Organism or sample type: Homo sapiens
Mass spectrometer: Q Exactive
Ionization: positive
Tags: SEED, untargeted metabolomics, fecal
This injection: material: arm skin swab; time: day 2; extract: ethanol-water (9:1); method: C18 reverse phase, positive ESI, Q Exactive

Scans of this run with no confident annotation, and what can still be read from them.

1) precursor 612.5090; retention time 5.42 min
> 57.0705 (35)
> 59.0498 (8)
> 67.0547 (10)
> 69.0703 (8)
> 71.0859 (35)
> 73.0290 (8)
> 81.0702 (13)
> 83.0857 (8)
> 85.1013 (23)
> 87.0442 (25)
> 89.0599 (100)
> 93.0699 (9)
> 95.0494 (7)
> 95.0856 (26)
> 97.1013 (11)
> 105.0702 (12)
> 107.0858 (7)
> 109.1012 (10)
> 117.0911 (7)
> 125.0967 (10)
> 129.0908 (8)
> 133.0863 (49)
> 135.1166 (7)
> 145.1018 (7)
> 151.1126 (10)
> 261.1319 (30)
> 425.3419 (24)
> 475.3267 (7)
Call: Likely formula C32H66O9 ([M+NH4]+, ion C32H70NO9+). Confidence 0.81.
Chance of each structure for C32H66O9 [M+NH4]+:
  CCCCCCCCCCCCCCCCOCCOCCOCCOCCOCCOCCOCCOCCO, p=0.47
  not listed, p=0.53
Peak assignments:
  57.0705 C4H9+
  59.0498 C3H7O+
  67.0547 C5H7+
  69.0703 C5H9+
  71.0859 C5H11+
  73.0290 C3H5O2+
  81.0702 C6H9+
  83.0857 C6H11+
  85.1013 C6H13+
  87.0442 C4H7O2+
  93.0699 C7H9+
  95.0494 C6H7O+
  95.0856 C7H11+
  97.1013 C7H13+
  105.0702 C8H9+
  107.0858 C8H11+
  109.1012 C8H13+
  117.0911 C6H13O2+
  129.0908 C7H13O2+
  135.1166 C10H15+
  145.1018 C11H13+
  151.1126 C10H15O+
  261.1319 C12H21O6+

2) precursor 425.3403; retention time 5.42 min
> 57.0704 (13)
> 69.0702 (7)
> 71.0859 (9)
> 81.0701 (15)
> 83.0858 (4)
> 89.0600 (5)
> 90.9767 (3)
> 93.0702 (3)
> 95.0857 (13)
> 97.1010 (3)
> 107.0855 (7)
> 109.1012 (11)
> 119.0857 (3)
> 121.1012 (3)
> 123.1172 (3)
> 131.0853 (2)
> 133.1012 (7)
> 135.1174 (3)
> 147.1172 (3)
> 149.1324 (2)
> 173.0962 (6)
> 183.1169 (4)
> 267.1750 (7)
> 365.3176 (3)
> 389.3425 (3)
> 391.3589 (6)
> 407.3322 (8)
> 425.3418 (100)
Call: Tentative composition C29H45O2+. Confidence 0.56.
Peak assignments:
  57.0704 C4H9+
  69.0702 C5H9+
  71.0859 C5H11+
  81.0701 C6H9+
  83.0858 C6H11+
  93.0702 C7H9+
  95.0857 C7H11+
  97.1010 C7H13+
  107.0855 C8H11+
  109.1012 C8H13+
  119.0857 C9H11+
  123.1172 C9H15+
  131.0853 C10H11+
  133.1012 C10H13+
  135.1174 C10H15+
  147.1172 C11H15+
  149.1324 C11H17+
  173.0962 C12H13O+
  183.1169 C14H15+
  267.1750 C19H23O+
  407.3322 C29H43O+
  425.3418 precursor

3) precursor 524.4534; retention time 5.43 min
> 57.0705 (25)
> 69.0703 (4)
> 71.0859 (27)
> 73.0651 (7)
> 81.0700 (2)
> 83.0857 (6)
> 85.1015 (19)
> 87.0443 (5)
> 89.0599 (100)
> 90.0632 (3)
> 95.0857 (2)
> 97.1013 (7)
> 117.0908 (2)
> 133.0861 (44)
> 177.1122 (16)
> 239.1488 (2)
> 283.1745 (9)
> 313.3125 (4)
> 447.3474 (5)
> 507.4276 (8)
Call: Tentatively CCCCCCCCCCCCCCCCOCCOCCOCCOCCOCCOCCO or a related isomer (C28H58O7, [M+NH4]+). Class: Organooxygen compounds. Confidence 0.65.
Chance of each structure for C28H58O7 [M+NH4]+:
  CCCCCCCCCCCCCCCCOCCOCCOCCOCCOCCOCCO, p=0.65
  not listed, p=0.35
Peak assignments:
  57.0705 C4H9+
  69.0703 C5H9+
  71.0859 C5H11+
  73.0651 C4H9O+
  83.0857 C6H11+
  85.1015 C6H13+
  87.0443 C4H7O2+
  97.1013 C7H13+
  283.1745 C12H27O7+
  507.4276 C28H59O7+

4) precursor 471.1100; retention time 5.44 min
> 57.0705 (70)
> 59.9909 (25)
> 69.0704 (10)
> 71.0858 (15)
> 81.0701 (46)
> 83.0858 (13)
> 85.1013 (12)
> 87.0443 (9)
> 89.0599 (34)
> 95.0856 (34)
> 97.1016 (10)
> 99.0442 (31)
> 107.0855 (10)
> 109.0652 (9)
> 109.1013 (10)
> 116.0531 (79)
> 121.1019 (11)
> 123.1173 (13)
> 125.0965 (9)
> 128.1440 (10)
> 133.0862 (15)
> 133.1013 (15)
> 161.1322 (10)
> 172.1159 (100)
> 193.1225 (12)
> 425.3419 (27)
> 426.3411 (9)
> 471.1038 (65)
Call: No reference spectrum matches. Tentative formulas, best first: C16H27N2O10S2+ (95% of fragment height). Small ions: 161.1322 C12H17+, 133.1013 C10H13+, 128.1440 C8H18N+, 123.1173 C9H15+, 109.1013 C8H13+, 107.0855 C8H11+, 97.1016 C7H13+, 95.0856 C7H11+, 89.0599 C4H9O2+, 87.0443 C4H7O2+, 85.1013 C6H13+, 83.0858 C6H11+, 81.0701 C6H9+, 71.0858 C5H11+, 69.0704 C5H9+, 57.0705 C4H9+.

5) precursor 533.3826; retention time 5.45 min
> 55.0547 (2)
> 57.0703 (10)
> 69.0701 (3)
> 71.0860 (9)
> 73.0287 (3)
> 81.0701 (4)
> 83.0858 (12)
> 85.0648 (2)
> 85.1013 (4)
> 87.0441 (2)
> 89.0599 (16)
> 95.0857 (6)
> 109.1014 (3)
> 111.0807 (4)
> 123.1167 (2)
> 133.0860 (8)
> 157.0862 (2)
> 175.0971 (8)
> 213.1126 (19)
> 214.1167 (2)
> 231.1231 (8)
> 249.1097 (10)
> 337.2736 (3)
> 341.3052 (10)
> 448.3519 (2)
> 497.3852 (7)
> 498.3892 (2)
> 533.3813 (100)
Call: Likely formula C30H54O6 ([M+Na]+, ion C30H54NaO6+). This scan alone may not settle the call. Confidence 0.86.
Peak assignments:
  55.0547 C4H7+
  57.0703 C4H9+
  69.0701 C5H9+
  71.0860 C5H11+
  73.0287 C3H5O2+
  81.0701 C6H9+
  83.0858 C6H11+
  85.0648 C5H9O+
  85.1013 C6H13+
  87.0441 C4H7O2+
  95.0857 C7H11+
  109.1014 C8H13+
  111.0807 C7H11O+
  123.1167 C9H15+
  157.0862 C8H13O3+
  175.0971 C8H15O4+
  213.1126 C11H17O4+
  231.1231 C11H19O5+
  249.1097 C12H18NaO4+
  341.3052 C21H41O3+
  533.3813 precursor

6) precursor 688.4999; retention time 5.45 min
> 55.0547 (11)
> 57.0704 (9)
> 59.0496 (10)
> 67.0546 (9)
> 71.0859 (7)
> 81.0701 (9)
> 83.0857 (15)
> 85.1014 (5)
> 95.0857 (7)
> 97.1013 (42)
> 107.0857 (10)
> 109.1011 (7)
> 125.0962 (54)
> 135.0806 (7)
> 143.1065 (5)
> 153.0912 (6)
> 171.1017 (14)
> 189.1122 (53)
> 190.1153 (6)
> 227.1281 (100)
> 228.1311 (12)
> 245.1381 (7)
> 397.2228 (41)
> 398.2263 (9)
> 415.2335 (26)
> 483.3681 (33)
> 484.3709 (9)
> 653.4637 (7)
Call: Tentative composition C37H70NO10+.
Peak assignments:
  55.0547 C4H7+
  57.0704 C4H9+
  59.0496 C3H7O+
  67.0546 C5H7+
  71.0859 C5H11+
  81.0701 C6H9+
  83.0857 C6H11+
  85.1014 C6H13+
  95.0857 C7H11+
  97.1013 C7H13+
  107.0857 C8H11+
  109.1011 C8H13+
  135.0806 C9H11O+
  143.1065 C8H15O2+
  153.0912 C9H13O2+
  171.1017 C9H15O3+
  189.1122 C9H17O4+
  227.1281 C12H19O4+
  245.1381 C12H21O5+
  415.2335 C21H35O8+
  483.3681 C28H51O6+
  653.4637 C37H65O9+

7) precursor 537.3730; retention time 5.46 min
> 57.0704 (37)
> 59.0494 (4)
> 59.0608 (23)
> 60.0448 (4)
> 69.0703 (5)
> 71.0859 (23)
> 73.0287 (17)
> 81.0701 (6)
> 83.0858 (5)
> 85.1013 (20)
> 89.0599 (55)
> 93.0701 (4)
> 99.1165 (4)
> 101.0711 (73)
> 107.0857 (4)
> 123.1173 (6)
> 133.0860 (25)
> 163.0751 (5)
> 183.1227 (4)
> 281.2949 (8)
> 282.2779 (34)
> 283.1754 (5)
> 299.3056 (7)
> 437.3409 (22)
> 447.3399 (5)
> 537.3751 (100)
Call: Tentative composition C29H54NaO7+. This scan alone may not settle the call. Confidence 0.79.
Peak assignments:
  57.0704 C4H9+
  59.0494 C3H7O+
  69.0703 C5H9+
  71.0859 C5H11+
  73.0287 C3H5O2+
  81.0701 C6H9+
  83.0858 C6H11+
  85.1013 C6H13+
  93.0701 C7H9+
  99.1165 C7H15+
  107.0857 C8H11+
  123.1173 C9H15+
  163.0751 C10H11O2+
  283.1754 C12H27O7+
  537.3751 precursor

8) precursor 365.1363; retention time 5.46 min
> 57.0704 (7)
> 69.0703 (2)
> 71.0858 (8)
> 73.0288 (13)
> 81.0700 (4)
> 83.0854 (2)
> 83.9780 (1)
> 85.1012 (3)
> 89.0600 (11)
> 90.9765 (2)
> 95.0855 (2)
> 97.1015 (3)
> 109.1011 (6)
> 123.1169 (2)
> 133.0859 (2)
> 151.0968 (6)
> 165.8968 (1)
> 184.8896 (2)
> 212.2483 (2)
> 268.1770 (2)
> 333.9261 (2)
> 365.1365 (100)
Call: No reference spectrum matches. Tentative formulas, best first: C20H22NaO5+ (79% of fragment height). Small ions: 123.1169 C9H15+, 109.1011 C8H13+, 97.1015 C7H13+, 95.0855 C7H11+, 89.0600 C4H9O2+, 85.1012 C6H13+, 83.0854 C6H11+, 81.0700 C6H9+, 73.0288 C3H5O2+, 71.0858 C5H11+, 69.0703 C5H9+, 57.0704 C4H9+.

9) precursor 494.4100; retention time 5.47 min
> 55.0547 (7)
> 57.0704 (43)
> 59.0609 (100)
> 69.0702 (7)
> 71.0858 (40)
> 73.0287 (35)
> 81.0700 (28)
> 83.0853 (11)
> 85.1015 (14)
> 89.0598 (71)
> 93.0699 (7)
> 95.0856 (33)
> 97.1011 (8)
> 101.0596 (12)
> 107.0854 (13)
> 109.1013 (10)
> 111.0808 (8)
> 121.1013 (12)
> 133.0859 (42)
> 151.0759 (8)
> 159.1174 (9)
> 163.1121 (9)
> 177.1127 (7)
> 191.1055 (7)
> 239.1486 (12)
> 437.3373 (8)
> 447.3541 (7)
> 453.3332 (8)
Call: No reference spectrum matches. No confident formula. Small ions: 159.1174 C12H15+, 109.1013 C8H13+, 107.0854 C8H11+, 97.1011 C7H13+, 95.0856 C7H11+, 93.0699 C7H9+, 89.0598 C4H9O2+, 85.1015 C6H13+, 83.0853 C6H11+, 81.0700 C6H9+, 73.0287 C3H5O2+, 71.0858 C5H11+, 69.0702 C5H9+, 59.0609 C2H7N2+, 57.0704 C4H9+, 55.0547 C4H7+.

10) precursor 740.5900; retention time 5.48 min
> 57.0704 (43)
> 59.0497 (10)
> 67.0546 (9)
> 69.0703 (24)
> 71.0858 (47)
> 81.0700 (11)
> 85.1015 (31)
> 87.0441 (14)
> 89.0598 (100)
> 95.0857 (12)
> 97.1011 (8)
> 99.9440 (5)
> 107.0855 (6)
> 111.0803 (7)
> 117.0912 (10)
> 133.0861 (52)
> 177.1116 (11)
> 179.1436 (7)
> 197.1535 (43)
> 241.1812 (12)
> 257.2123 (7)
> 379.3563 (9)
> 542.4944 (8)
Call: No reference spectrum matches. No confident formula. Small ions: 107.0855 C8H11+, 97.1011 C7H13+, 95.0857 C7H11+, 89.0598 C4H9O2+, 87.0441 C4H7O2+, 85.1015 C6H13+, 81.0700 C6H9+, 71.0858 C5H11+, 69.0703 C5H9+, 67.0546 C5H7+, 59.0497 C3H7O+, 57.0704 C4H9+.

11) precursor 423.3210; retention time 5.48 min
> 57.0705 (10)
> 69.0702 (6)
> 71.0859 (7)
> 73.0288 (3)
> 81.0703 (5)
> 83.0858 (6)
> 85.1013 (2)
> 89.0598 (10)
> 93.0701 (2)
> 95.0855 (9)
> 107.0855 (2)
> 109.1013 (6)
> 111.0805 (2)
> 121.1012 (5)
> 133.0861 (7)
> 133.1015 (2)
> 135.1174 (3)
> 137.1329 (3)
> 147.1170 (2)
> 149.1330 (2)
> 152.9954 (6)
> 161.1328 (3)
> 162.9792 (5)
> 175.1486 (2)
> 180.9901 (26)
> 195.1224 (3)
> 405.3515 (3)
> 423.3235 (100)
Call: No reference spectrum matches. No confident formula. Small ions: 161.1328 C12H17+, 149.1330 C11H17+, 147.1170 C11H15+, 137.1329 C10H17+, 135.1174 C10H15+, 133.1015 C10H13+, 109.1013 C8H13+, 107.0855 C8H11+, 95.0855 C7H11+, 93.0701 C7H9+, 89.0598 C4H9O2+, 85.1013 C6H13+, 83.0858 C6H11+, 81.0703 C6H9+, 73.0288 C3H5O2+, 71.0859 C5H11+, 69.0702 C5H9+, 57.0705 C4H9+.

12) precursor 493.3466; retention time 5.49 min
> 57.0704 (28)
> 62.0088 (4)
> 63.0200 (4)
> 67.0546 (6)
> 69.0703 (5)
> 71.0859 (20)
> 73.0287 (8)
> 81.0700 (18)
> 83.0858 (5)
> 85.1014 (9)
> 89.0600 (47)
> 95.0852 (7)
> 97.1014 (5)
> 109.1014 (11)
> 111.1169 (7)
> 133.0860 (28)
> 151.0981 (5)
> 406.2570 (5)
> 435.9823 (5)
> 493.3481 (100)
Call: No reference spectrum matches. Tentative formulas, best first: C24H49N2O8+ (89% of fragment height). Small ions: 111.1169 C8H15+, 109.1014 C8H13+, 97.1014 C7H13+, 95.0852 C7H11+, 89.0600 C4H9O2+, 85.1014 C6H13+, 83.0858 C6H11+, 81.0700 C6H9+, 73.0287 C3H5O2+, 71.0859 C5H11+, 69.0703 C5H9+, 67.0546 C5H7+, 57.0704 C4H9+.

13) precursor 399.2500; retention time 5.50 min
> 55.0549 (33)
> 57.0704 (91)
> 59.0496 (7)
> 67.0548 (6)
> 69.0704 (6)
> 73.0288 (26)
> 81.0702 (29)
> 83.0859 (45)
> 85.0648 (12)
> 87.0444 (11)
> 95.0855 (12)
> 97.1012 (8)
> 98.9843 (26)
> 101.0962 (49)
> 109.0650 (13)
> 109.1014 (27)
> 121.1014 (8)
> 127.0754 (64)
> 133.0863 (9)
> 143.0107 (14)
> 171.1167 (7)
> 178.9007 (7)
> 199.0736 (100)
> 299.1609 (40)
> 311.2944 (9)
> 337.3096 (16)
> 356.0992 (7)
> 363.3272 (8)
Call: [M+H]+ of C18H39O7P, probably Tri(butoxyethyl)phosphate, CCCCOCCOP(=O)(OCCOCCCC)OCCOCCCC. Confidence 0.82.
Chance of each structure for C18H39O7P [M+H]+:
  Tri(butoxyethyl)phosphate, CCCCOCCOP(=O)(OCCOCCCC)OCCOCCCC, p=0.82
  not listed, p=0.18
Peak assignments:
  55.0549 C4H7+
  57.0704 C4H9+ (piece *CCCC)
  59.0496 C3H7O+
  67.0548 C5H7+
  69.0704 C5H9+
  73.0288 C3H5O2+
  81.0702 C6H9+
  83.0859 C6H11+
  85.0648 C5H9O+
  87.0444 C4H7O2+
  95.0855 C7H11+
  97.1012 C7H13+
  98.9843 H4O4P+
  101.0962 C6H13O+ (piece *CCOCCCC)
  109.0650 C7H9O+
  109.1014 C8H13+
  127.0754 C7H11O2+
  133.0863 C6H13O3+
  143.0107 C2H8O5P+
  171.1167 C13H15+
  199.0736 C6H16O5P+
  299.1609 C12H28O6P+ (piece *OP(=O)(OCCOCCCC)OCCOCCCC)

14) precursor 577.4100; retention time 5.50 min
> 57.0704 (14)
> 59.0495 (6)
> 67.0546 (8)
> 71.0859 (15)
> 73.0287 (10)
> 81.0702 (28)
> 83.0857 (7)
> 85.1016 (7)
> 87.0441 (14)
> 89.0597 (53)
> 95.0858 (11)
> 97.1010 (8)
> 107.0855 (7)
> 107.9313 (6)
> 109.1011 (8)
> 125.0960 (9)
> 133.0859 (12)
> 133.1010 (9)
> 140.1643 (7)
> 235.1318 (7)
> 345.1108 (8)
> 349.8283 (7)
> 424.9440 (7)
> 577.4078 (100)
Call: Tentative composition C34H57O7+. Confidence 0.81.
Peak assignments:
  57.0704 C4H9+
  59.0495 C3H7O+
  67.0546 C5H7+
  71.0859 C5H11+
  73.0287 C3H5O2+
  81.0702 C6H9+
  83.0857 C6H11+
  85.1016 C6H13+
  87.0441 C4H7O2+
  95.0858 C7H11+
  97.1010 C7H13+
  107.0855 C8H11+
  109.1011 C8H13+
  133.1010 C10H13+
  235.1318 C14H19O3+
  577.4078 precursor

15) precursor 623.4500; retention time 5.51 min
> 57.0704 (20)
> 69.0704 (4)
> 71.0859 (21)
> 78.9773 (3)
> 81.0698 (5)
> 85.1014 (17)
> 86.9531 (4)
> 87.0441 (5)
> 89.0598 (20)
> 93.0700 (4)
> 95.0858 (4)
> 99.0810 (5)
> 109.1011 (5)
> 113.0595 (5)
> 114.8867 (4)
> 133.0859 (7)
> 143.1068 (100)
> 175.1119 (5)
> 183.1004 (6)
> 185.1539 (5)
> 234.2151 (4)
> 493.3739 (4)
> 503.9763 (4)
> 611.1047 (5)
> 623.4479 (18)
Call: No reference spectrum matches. Tentative formulas, best first: C36H63O8+ (86% of fragment height). Top candidate: [M+H]+ of C36H62O8. Under C36H63O8+: assigned ions: 185.1539 C11H21O2+, 175.1119 C12H15O+, 143.1068 C8H15O2+, 113.0595 C6H9O2+, 109.1011 C8H13+, 99.0810 C6H11O+, 95.0858 C7H11+, 93.0700 C7H9+, 87.0441 C4H7O2+, 85.1014 C6H13+, 81.0698 C6H9+, 71.0859 C5H11+, 69.0704 C5H9+, 57.0704 C4H9+.
